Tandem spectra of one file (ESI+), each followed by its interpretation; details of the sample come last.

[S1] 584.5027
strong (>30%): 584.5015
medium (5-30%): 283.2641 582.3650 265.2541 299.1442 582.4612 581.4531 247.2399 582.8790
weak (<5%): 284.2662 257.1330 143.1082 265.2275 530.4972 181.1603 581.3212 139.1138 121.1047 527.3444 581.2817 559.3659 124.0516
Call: Best ion formula, uncertain: C36H67NNaO3+. This ion alone may not settle the call. RT 9.4 min.

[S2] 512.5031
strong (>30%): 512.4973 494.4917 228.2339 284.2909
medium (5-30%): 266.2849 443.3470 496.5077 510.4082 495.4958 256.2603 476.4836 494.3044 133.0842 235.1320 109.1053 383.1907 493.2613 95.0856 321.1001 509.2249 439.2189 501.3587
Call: Losses from the precursor: H2O to 494.4917, 2 H2O to 476.4836. No confident formula. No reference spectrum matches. RT 9.4 min.

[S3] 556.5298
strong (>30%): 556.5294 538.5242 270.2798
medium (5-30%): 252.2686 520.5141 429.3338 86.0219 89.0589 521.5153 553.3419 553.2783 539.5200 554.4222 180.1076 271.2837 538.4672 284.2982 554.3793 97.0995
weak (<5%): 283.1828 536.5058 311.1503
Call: Tentatively the lipid Cer 34:0;O3 (C34H69NO4, [M+H]+). RT 9.2 min.
Assigned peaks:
252.2686 C17H34N+
270.2798 C17H36NO+
520.5141 C34H66NO2+ (loss of 2 H2O)
538.5242 C34H68NO3+ (loss of H2O)
556.5294 C34H70NO4+ precursor

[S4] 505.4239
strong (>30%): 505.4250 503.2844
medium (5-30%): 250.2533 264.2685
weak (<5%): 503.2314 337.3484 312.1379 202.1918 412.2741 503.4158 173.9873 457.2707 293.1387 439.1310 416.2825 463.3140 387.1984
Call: Composition C30H58NaO4+; not identified further. This ion alone may not settle the call. RT 9.5 min.

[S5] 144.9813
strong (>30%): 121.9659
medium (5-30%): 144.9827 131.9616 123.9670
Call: Likely inorganic or metal-containing ion. A better scan would help confirm this. RT 9.3 min.

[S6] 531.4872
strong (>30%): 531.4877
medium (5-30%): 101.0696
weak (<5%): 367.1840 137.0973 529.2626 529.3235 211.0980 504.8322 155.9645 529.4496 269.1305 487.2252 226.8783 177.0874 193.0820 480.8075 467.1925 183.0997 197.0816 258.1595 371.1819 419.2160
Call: Composition C32H64N2NaO2+; not identified further. This ion alone may not settle the call. RT 9.6 min.

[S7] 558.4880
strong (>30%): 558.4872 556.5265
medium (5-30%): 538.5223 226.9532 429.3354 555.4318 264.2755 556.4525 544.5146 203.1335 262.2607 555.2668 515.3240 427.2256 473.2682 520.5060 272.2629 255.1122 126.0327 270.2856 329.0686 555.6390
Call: Composition C34H65NNaO3+; not identified further. This ion alone may not settle the call. Some main peaks are unassigned, so the spectrum may be mixed. RT 9.3 min.

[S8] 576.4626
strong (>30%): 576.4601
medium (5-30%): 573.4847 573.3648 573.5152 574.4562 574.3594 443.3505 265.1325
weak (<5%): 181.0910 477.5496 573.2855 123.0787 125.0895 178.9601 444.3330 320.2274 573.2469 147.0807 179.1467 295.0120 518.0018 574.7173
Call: Best ion formula, uncertain: C33H63NNaO5+. This ion alone may not settle the call. RT 9.4 min.

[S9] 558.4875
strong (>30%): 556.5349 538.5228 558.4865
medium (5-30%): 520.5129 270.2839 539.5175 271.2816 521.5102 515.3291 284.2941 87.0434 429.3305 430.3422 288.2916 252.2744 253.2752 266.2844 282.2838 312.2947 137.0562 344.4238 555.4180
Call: Composition C34H65NNaO3+; not identified further. This ion alone may not settle the call. Some main peaks are unassigned, so the spectrum may be mixed. RT 9.3 min.

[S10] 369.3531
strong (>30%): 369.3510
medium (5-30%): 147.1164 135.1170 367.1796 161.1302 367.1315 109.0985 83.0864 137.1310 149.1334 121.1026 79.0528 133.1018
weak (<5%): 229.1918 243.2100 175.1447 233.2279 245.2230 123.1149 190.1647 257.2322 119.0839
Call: Best ion formula, uncertain: C27H45+. RT 9.4 min.

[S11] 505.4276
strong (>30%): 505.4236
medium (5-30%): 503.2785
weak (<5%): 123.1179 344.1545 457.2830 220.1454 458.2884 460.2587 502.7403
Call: Composition C30H58NaO4+; not identified further. This ion alone may not settle the call. RT 9.5 min.

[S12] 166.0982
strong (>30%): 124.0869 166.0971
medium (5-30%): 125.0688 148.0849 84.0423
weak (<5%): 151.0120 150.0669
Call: Ion C8H12N3O+, likely [M+H]+ of C8H11N3O; structure open. A better scan would help confirm this. RT 9.6 min.
Assigned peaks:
124.0869 C6H10N3+ (loss of C2H2O)
166.0971 C8H12N3O+ precursor

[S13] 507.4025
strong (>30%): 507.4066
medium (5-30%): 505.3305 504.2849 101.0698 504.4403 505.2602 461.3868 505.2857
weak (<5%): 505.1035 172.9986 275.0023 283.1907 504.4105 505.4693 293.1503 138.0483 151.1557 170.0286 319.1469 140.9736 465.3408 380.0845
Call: Small ions: 101.0698 C4H9N2O+. No confident formula. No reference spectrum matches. RT 9.3 min.

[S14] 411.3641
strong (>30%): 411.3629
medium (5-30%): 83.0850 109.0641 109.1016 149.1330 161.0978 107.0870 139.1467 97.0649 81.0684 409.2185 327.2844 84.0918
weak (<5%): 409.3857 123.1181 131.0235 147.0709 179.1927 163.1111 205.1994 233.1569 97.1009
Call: Best ion formula, uncertain: C29H47O+. A better scan would help confirm this. RT 9.5 min.
Possible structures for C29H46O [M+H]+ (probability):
Stigmasta-4,22-dien-3-one, CCC(C=CC(C)C1CCC2C3CCC4=CC(=O)CCC4(C)C3CCC12C)C(C)C: 0.10
C=C(C)C(C)(C)CCC(C)C1CCC2C3CCC4=CC(=O)CCC4(C)C3CCC12C: 0.04
CC(C)=C(C)CCC(C)C1CCC2C3C(C)CC4=CC(=O)CCC4(C)C3CCC12C: 0.04
CCC(=CCC(C)C)C(C)C1CCC2C3CCC4=CC(=O)CCC4(C)C3CCC12C: 0.03
other: 0.79
Assigned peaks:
81.0684 C6H9+
83.0850 C6H11+
97.0649 C6H9O+
97.1009 C7H13+
107.0870 C8H11+
109.0641 C7H9O+
109.1016 C8H13+
123.1181 C9H15+
139.1467 C10H19+
149.1330 C11H17+
161.0978 C11H13O+
163.1111 C11H15O+
411.3629 C29H47O+ precursor

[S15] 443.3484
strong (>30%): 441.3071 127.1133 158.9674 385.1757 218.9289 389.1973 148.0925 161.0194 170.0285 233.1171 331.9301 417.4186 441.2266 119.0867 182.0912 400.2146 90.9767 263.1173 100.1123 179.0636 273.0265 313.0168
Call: Best ion formula, uncertain: C29H47O3+. Possibly formed in the source. RT 9.4 min.

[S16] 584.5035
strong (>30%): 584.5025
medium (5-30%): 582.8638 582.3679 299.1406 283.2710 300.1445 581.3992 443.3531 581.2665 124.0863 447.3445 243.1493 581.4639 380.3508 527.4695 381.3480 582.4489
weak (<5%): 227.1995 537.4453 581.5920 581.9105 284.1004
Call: Best ion formula, uncertain: C36H67NNaO3+. This ion alone may not settle the call. RT 9.3 min.

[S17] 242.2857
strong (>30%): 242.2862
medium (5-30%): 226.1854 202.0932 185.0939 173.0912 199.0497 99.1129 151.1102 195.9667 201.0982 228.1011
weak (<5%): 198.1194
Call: Composition C16H36N+; not identified further. A better scan would help confirm this. RT 9.6 min.

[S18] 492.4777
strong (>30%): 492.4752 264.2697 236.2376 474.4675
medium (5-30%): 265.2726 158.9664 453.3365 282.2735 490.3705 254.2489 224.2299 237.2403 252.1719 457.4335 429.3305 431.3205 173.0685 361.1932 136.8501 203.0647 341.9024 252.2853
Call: Best ion formula, uncertain: C32H62NO2+. RT 9.2 min.
Assigned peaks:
236.2376 C16H30N+
254.2489 C16H32NO+
264.2697 C18H34N+
474.4675 C32H60NO+ (loss of H2O)
492.4752 C32H62NO2+ precursor

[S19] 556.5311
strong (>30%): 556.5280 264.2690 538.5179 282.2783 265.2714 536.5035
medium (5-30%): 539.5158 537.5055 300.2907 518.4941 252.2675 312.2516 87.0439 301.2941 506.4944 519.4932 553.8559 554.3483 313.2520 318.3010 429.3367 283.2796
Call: Tentatively the lipid Cer 34:0;O3 (C34H69NO4, [M+H]+). RT 9.4 min.
Assigned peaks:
87.0439 C4H7O2+
252.2675 C17H34N+
264.2690 C18H34N+
282.2783 C18H36NO+
300.2907 C18H38NO2+
318.3010 C18H40NO3+
506.4944 C33H64NO2+ (loss of CH6O2)
538.5179 C34H68NO3+ (loss of H2O)
556.5280 C34H70NO4+ precursor

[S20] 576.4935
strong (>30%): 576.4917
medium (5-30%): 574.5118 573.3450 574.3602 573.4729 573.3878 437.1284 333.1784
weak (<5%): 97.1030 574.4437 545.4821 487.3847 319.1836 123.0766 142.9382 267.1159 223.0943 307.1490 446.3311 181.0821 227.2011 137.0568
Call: Composition C34H67NNaO4+; not identified further. This ion alone may not settle the call. RT 9.4 min.

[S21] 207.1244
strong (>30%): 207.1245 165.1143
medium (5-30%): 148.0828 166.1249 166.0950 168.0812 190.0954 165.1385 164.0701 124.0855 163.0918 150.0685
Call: Composition C10H15N4O+; not identified further. A better scan would help confirm this. RT 9.6 min.

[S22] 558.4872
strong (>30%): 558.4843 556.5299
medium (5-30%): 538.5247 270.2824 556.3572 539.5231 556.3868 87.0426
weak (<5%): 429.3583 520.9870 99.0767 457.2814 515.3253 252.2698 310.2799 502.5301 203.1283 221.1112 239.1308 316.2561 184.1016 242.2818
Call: Composition C34H65NNaO3+; not identified further. This ion alone may not settle the call. RT 9.3 min.

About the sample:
Sample origin: Homo sapiens
MS platform: impact
Preparation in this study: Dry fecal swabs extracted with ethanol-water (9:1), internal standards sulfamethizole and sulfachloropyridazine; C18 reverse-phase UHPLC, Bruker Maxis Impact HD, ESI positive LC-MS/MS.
Sample metadata: method: C18 reverse phase, ESI positive, Maxis Impact HD; material: feces; time: day 2; clinical group: healthy; extract: ethanol-water (9:1)
Study: Malawi Legume Study
